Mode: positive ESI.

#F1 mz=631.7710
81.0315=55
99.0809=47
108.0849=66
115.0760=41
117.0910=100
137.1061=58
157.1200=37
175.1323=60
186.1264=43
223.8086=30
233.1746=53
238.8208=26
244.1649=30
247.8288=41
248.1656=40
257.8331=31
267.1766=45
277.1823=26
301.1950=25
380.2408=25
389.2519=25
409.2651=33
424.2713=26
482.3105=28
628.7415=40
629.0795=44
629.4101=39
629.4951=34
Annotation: Fragments with one fitting formula: 117.0910 C6H13O2+, 99.0809 C6H11O+. It comes off at 8.9 min.

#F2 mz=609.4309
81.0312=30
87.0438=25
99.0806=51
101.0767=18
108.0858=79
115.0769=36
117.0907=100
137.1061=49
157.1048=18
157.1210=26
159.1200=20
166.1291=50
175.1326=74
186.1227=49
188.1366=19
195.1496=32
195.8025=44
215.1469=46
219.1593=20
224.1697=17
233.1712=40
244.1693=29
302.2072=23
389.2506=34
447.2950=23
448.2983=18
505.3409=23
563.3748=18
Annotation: Fragments with one fitting formula: 117.0907 C6H13O2+, 99.0806 C6H11O+, 87.0438 C4H7O2+. It comes off at 8.9 min.

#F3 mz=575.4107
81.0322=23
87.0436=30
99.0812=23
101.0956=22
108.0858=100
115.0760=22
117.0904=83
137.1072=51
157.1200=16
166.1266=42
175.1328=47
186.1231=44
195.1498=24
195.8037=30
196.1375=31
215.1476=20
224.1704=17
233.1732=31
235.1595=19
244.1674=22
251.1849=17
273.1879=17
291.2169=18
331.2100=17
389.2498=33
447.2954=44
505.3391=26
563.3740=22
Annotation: Fragments with one fitting formula: 137.1072 C8H13N2+, 87.0436 C4H7O2+. It comes off at 8.8 min.
